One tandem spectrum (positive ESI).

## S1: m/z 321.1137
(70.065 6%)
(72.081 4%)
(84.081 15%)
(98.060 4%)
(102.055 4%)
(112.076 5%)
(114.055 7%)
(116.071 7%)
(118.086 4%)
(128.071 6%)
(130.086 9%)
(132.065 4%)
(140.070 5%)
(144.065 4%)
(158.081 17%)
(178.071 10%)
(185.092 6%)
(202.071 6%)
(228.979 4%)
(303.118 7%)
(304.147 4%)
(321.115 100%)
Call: Fragments with one fitting formula: 118.086 C5H12NO2+, 116.071 C5H10NO2+, 114.055 C5H8NO2+, 102.055 C4H8NO2+, 84.081 C5H10N+, 72.081 C4H10N+, 70.065 C4H8N+. No confident formula. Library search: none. Retention 19 s.

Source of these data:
Source: Mus musculus
Mass spectrometer: Q Exactive
Study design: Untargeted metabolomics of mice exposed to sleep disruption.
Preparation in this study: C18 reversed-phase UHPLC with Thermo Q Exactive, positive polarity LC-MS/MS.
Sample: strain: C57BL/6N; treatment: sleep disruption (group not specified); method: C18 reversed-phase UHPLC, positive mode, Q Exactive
Study: ONR MouseStudy
